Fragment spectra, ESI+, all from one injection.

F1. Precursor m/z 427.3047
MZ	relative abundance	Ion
121.065	100	C8H9O+
89.060	99
133.086	67
57.070	55	C4H9+
165.091	53	C10H13O2+
315.180	44	C16H27O6+
85.028	23	C4H5O2+
233.190	18	C16H25O+
277.215	18	C18H29O2+
209.117	17	C12H17O3+
154.122	15
93.069	14	C7H9+
147.080	13	C10H11O+
155.070	12	C8H11O3+
177.112	12
87.044	7	C4H7O2+
99.044	4
95.049	3
81.070	3
107.070	3
271.153	3
227.126	3
149.096	3
316.182	3
135.080	2
85.101	2
313.272	2
135.116	2
125.060	2
163.113	2
Interpretation: [M+H]+ of C24H42O6; best candidate, uncertain: CC(C)(C)CC(C)(C)c1ccc(OCCOCCOCCOCCOCCO)cc1. Likely class: Benzene and substituted derivatives. Retention time: 6.8 min.
Candidates for C24H42O6 [M+H]+, with the chance of each: 0.69 CC(C)(C)CC(C)(C)c1ccc(OCCOCCOCCOCCOCCO)cc1; 0.31 none of these

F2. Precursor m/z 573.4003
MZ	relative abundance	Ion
89.060	100
133.086	52
71.086	28	C5H11+
121.065	23	C8H9O+
87.044	20	C4H7O2+
247.205	16	C17H27O+
291.231	15	C19H31O2+
85.101	15	C6H13+
155.070	15	C8H11O3+
57.070	14	C4H9+
165.091	10	C10H13O2+
177.112	10
147.080	9	C10H11O+
149.096	7	C10H13O+
209.117	6	C12H17O3+
447.345	6	C28H47O4+
59.050	3
131.070	3
73.029	3
163.113	3
119.085	2
99.044	2
135.080	2
95.049	2
Interpretation: Tentatively CCCCCCCCCc1ccc(OCCOCCOCCOCCOCCOCCOCCOCCO)cc1 or a related isomer (C31H56O9, [M+H]+). Likely class: Phenol ethers. Retention time: 6.8 min.
Candidates for C31H56O9 [M+H]+, with the chance of each: 0.36 CCCCCCCCCc1ccc(OCCOCCOCCOCCOCCOCCOCCOCCO)cc1; 0.04 CCCCCCC(C)(C)c1ccc(OCCOCCOCCOCCOCCOCCOCCOCCO)cc1; 0.03 CCCCC(CCCC)c1ccc(OCCOCCOCCOCCOCCOCCOCCOCCO)cc1; 0.57 none of these

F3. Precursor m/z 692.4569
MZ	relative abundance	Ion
73.029	100	C3H5O2+
89.060	65	C4H9O2+
59.050	39	C3H7O+
133.086	38	C6H13O3+
57.070	36	C4H9+
87.044	25	C4H7O2+
117.055	16	C5H9O3+
277.216	15	C18H29O2+
233.190	15	C16H25O+
121.065	13	C8H9O+
147.081	11	C10H11O+
117.091	11	C6H13O2+
177.113	9	C8H17O4+
103.039	9	C4H7O3+
57.034	7	C3H5O+
73.065	7	C4H9O+
165.091	6	C10H13O2+
131.070	6	C6H11O3+
447.346	6
205.108	5	C9H17O5+
80.055	5
175.097	4	C8H15O4+
102.068	4
146.094	4
124.081	2
692.457	2	precursor
58.042	2
221.139	2
90.063	2
134.089	2
Interpretation: C35H66NO12+; most likely C35H62O12 as [M+NH4]+. No structure assigned. Likely class: Benzene and substituted derivatives. Retention time: 6.8 min.
Candidates for C35H62O12 [M+NH4]+, with the chance of each: 0.15 CC(C)(C)CC(C)(C)c1ccc(OCCOCCOCCOCCOCCOCCOCCOCCOCCOCCOC=O)cc1 (in silico); 0.85 none of these

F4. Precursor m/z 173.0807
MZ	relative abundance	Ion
154.123	100
95.049	72	C6H7O+ (loss of C2H6O3)
81.034	65	C5H5O+ (loss of C3H8O3)
113.060	55	C6H9O2+ (loss of C2H4O2)
173.080	45	precursor
137.096	40
99.044	32	C5H7O2+ (loss of C3H6O2)
71.049	32	C4H7O+
97.028	30	C5H5O2+ (loss of C3H8O2)
141.055	29	C7H9O3+ (loss of CH4O)
127.075	27	C7H11O2+ (loss of CH2O2)
87.044	26	C4H7O2+ (loss of C4H6O2)
75.044	25	C3H7O2+ (loss of C5H6O2)
149.941	22
155.126	22
59.050	21	C3H7O+
109.029	20	C6H5O2+ (loss of C2H8O2)
155.071	19	C8H11O3+ (loss of H2O)
150.014	18
85.065	18	C5H9O+ (loss of C3H4O3)
115.039	17	C5H7O3+ (loss of C3H6O)
53.039	15	C4H5+
122.019	14
129.055	13	C6H9O3+ (loss of C2H4O)
111.044	12	C6H7O2+ (loss of C2H6O2)
101.060	12	C5H9O2+ (loss of C3H4O2)
55.018	10	C3H3O+
138.099	9
125.060	9	C7H9O2+ (loss of CH4O2)
67.055	8	C5H7+
131.930	7
119.086	7
98.036	7
55.055	6	C4H7+
109.101	6
85.028	6	C4H5O2+ (loss of C4H8O2)
Interpretation: The ion is C8H13O4+. Retention time: 6.8 min.

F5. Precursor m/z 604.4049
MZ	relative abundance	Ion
73.029	100	C3H5O2+
57.070	68	C4H9+
89.060	55	C4H9O2+
133.086	38	C6H13O3+
121.065	29	C8H9O+
277.216	25	C18H29O2+
233.190	21	C16H25O+
266.256	21
71.086	21	C5H11+
87.044	19	C4H7O2+
248.245	18
165.091	17	C10H13O2+
83.086	16	C6H11+
85.101	14	C6H13+
267.259	14
265.252	14	C18H33O+
97.101	14	C7H13+
284.266	14
135.117	13	C10H15+
147.080	13	C10H11O+
69.070	13	C5H9+
95.086	12	C7H11+
247.243	12	C18H31+
149.133	12	C11H17+
283.263	11	C18H35O2+
177.112	11	C8H17O4+
81.070	11	C6H9+
285.269	10
121.101	10	C9H13+
604.408	10	precursor
249.248	9
117.055	9	C5H9O3+
107.085	9	C8H11+
59.050	8	C3H7O+
136.120	8
447.346	8	C28H47O4+
Interpretation: C31H58NO10+; most likely C31H54O10 as [M+NH4]+. No structure assigned. Likely class: Phenol ethers. A better scan would help confirm this. Retention time: 6.9 min.
Candidates for C31H54O10 [M+NH4]+, with the chance of each: 0.41 CCCCCCCCCc1ccc(OCCOCCOCCOCCOCCOCCOCCOCC(=O)O)cc1; 0.05 CCC(C)CCC(CC)c1ccc(OCCOCCOCCOCCOCCOCCOCCOCC(=O)O)cc1; 0.54 none of these

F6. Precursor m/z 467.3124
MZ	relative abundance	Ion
467.312	100	precursor
151.075	30	C9H11O2+
89.060	30
283.175	13
133.086	11
339.220	6
357.231	6
191.107	5	C12H15O2+
317.243	5
85.101	4	C6H13+
431.216	3
71.086	3	C5H11+
431.654	3
125.132	3	C9H17+
165.090	3	C10H13O2+
57.070	3	C4H9+
155.096	2
67.073	2
Interpretation: C28H44NaO4+; most likely C28H44O4 as [M+Na]+. No structure assigned. A better scan would help confirm this. Retention time: 6.9 min.

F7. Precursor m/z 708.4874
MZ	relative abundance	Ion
89.060	100	C4H9O2+
87.044	66	C4H7O2+
133.086	63	C6H13O3+
57.070	49	C4H9+
277.216	29	C18H29O2+
233.190	22	C16H25O+
177.112	19	C8H17O4+
121.065	17	C8H9O+
59.050	15	C3H7O+
147.080	10	C10H11O+
131.071	8	C6H11O3+
165.091	8	C10H13O2+
88.047	8
175.097	6	C8H15O4+
447.348	6
73.029	5	C3H5O2+
73.065	5	C4H9O+
149.096	5	C10H13O+
117.091	4
278.219	3
163.112	3
90.063	3
321.242	3
259.205	3
405.259	3
191.106	3
Interpretation: [M+NH4]+ of C36H66O12, probably Octoxynol-11, CC(C)(C)CC(C)(C)c1ccc(OCCOCCOCCOCCOCCOCCOCCOCCOCCOCCOCCO)cc1. Likely class: Benzene and substituted derivatives. Retention time: 6.9 min.
Candidates for C36H66O12 [M+NH4]+, with the chance of each: 0.75 Octoxynol-11, CC(C)(C)CC(C)(C)c1ccc(OCCOCCOCCOCCOCCOCCOCCOCCOCCOCCOCCO)cc1; 0.03 CCCCCCCCc1ccc(OCCOCCOCCOCCOCCOCCOCCOCCOCCOCCOCCO)cc1; 0.22 none of these

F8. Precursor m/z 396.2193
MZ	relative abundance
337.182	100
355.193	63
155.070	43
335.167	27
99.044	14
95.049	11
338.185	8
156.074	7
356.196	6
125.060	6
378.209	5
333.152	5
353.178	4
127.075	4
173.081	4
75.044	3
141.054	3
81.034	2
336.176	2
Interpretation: Ranked ion formulas (unconfirmed): C21H34NO4S+ (88% of fragment height). Top candidate: [M+H]+ of C21H33NO4S. Assuming C21H34NO4S+: fragment formulas: 378.209 C21H32NO3S+, 355.193 C19H31O4S+, 353.178 C19H29O4S+, 337.182 C19H29O3S+, 335.167 C19H27O3S+, 333.152 C19H25O3S+, 155.070 C8H11O3+, 127.075 C7H11O2+, 125.060 C7H9O2+, 99.044 C5H7O2+, 95.049 C6H7O+. Retention time: 6.9 min.

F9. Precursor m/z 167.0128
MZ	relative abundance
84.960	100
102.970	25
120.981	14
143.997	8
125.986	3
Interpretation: Likely inorganic or metal-containing ion. Retention time: 6.9 min.

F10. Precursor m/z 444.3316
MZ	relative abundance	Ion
165.091	100	C10H13O2+
315.180	42	C16H27O6+
89.060	34
121.065	28	C8H9O+
133.086	24
57.070	19	C4H9+
427.306	11	C24H43O6+ (loss of NH3)
209.117	8	C12H17O3+
233.191	7	C16H25O+
277.215	7
147.081	5	C10H11O+
316.182	3
177.113	3
90.976	3
93.070	3
227.128	2
205.122	2
Interpretation: [M+NH4]+ of C24H42O6, probably CC(C)(C)CC(C)(C)c1ccc(OCCOCCOCCOCCOCCO)cc1. Likely class: Benzene and substituted derivatives. Retention time: 6.9 min.
Candidates for C24H42O6 [M+NH4]+, with the chance of each: 0.76 CC(C)(C)CC(C)(C)c1ccc(OCCOCCOCCOCCOCCO)cc1; 0.24 none of these

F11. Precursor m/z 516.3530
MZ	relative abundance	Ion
89.060	100
117.055	98	C5H9O3+
57.070	88	C4H9+
73.029	78	C3H5O2+
133.086	65
121.065	64	C8H9O+
165.091	50	C10H13O2+
359.207	44	C18H31O7+
277.216	43	C18H29O2+
233.190	37	C16H25O+
516.354	25	precursor
177.112	20
87.044	19	C4H7O2+
209.117	18	C12H17O3+
59.050	17	C3H7O+
147.080	17	C10H11O+
471.331	15	C26H47O7+ (loss of CH3NO)
161.081	11	C7H13O4+
321.243	5	C20H33O3+
447.348	5
131.070	4	C6H11O3+
163.112	4
149.096	4
95.049	4
234.194	3
271.154	3
135.081	3
197.074	3
278.220	3
390.242	3
93.070	3
134.090	3
101.060	3
107.070	3
201.767	2
303.232	2
Interpretation: C27H50NO8+; most likely C27H46O8 as [M+NH4]+. No structure assigned. Retention time: 6.9 min.
Candidates for C27H46O8 [M+NH4]+, with the chance of each: 0.16 CC(C)(C)CC(C)(C)c1ccc(OCCOCCOCCOCCOCCOCCOC=O)cc1 (in silico); 0.84 none of these

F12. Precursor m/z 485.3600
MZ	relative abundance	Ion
485.361	100	precursor
271.154	27	C14H23O5+
121.065	11	C8H9O+
89.060	9
165.091	8	C10H13O2+
133.086	7
57.070	6	C4H9+
417.237	5
87.044	4	C4H7O2+
104.071	3	C4H10NO2+
321.277	3
383.281	3	C25H37NO2+•
209.117	3	C12H17O3+
177.112	1
95.086	1
418.242	1
147.080	1
93.070	1
183.778	1
101.060	1
439.192	1
90.977	1
161.178	1
162.000	1
213.881	1
Interpretation: Ion formula probably C26H49N2O6+. This ion alone may not settle the call. Retention time: 7.0 min.

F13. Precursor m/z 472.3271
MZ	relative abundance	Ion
89.060	100
315.180	95	C16H27O6+
121.065	76	C8H9O+
133.086	73
57.070	69	C4H9+
165.091	61	C10H13O2+
73.029	60	C3H5O2+
117.055	39	C5H9O3+
277.216	25	C18H29O2+
233.190	21	C16H25O+
472.330	21	precursor
209.117	20	C12H17O3+
147.080	13	C10H11O+
427.303	13
87.044	11	C4H7O2+
177.112	9
93.070	8	C7H9+
64.978	7
316.184	6
447.346	4
71.086	4
278.220	3
315.143	3
59.050	3
122.068	3
166.095	3
149.096	3
359.210	3
80.948	3
227.129	3
271.152	2
343.176	2
135.117	2
135.080	2
90.063	2
407.034	2
Interpretation: C25H46NO7+; most likely C25H42O7 as [M+NH4]+. No structure assigned. Likely class: Benzene and substituted derivatives. Retention time: 7.0 min.
Candidates for C25H42O7 [M+NH4]+, with the chance of each: 0.17 CC(C)(C)CC(C)(C)c1ccc(OCCOCCOCCOCCOCCOC=O)cc1 (in silico); 0.83 none of these

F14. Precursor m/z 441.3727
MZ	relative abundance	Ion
187.037	100
95.085	43	C7H11+
227.128	37
154.123	30
90.977	24
109.101	19	C8H13+
121.065	18	C8H9O+
229.195	17	C17H25+
121.101	17	C9H13+
81.070	13	C6H9+
135.117	12	C10H15+
165.091	12	C10H13O2+
137.132	12	C10H17+
423.362	12	C30H47O+ (loss of H2O)
107.086	11	C8H11+
195.174	11	C13H23O+
149.133	11	C11H17+
163.148	11	C12H19+
93.070	10	C7H9+
111.080	9	C7H11O+
87.044	9	C4H7O2+
133.101	9	C10H13+
147.117	9	C11H15+
158.964	9
201.164	8	C15H21+
203.179	8	C15H23+
59.050	8	C3H7O+
123.116	7	C9H15+
245.192	7
89.060	6
175.148	5	C13H19+
161.133	5	C12H17+
177.164	5	C13H21+
187.148	5	C14H19+
57.070	5	C4H9+
139.111	5	C9H15O+
Interpretation: C30H49O2+; most likely C30H48O2 as [M+H]+. No structure assigned. Retention time: 7.0 min.

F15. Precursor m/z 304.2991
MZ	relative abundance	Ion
304.299	100	precursor
80.050	22	C5H6N+
90.977	14
57.070	3	C4H9+
113.060	2
71.086	1	C5H11+
85.101	1
236.909	1
156.065	1
Interpretation: Tentatively Cetylpyridinium, CCCCCCCCCCCCCCCC[n+]1ccccc1 or a related isomer (C21H38N, [M]+). Likely class: Pyridines and derivatives. Retention time: 7.0 min.
Candidates for C21H38N [M]+, with the chance of each: 0.52 Cetylpyridinium, CCCCCCCCCCCCCCCC[n+]1ccccc1; 0.48 none of these

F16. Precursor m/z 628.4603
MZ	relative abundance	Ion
103.039	100	C4H7O3+
89.060	63	C4H9O2+
133.086	34	C6H13O3+
71.086	32	C5H11+
57.070	31	C4H9+
59.050	30	C3H7O+
87.044	27	C4H7O2+
85.101	24	C6H13+
155.070	15	C8H11O3+
103.075	13	C5H11O2+
117.091	12	C6H13O2+
73.028	12	C3H5O2+
177.112	12	C8H17O4+
73.065	9	C4H9O+
147.066	9	C6H11O4+
131.070	8	C6H11O3+
102.068	7
99.044	6	C5H7O2+
57.034	6	C3H5O+
447.345	6
191.092	6	C8H15O5+
235.117	5	C10H19O6+
448.348	3
175.096	3
317.207	3
69.070	3
173.081	3
141.054	2
147.102	2
95.049	2
107.070	2
113.059	2
Interpretation: Tentatively CCCCCCCCCCCCCOCCOCCOCCOCCOCCOCCOCCOCCOCC(=O)O or a related isomer (C31H62O11, [M+NH4]+). Likely class: Carboxylic acids and derivatives. Retention time: 7.0 min.
Candidates for C31H62O11 [M+NH4]+, with the chance of each: 0.57 CCCCCCCCCCCCCOCCOCCOCCOCCOCCOCCOCCOCCOCC(=O)O; 0.43 none of these

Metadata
Organism or sample type: Homo sapiens
Acquired on: Q Exactive
Study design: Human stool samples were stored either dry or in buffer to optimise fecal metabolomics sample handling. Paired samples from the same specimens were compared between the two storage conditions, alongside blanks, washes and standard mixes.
Method: C18 RP UHPLC positive, Q Exactive
Treatment: stored in buffer
Material: stool
Dataset: Neurogerm Core buffer-stored samples.
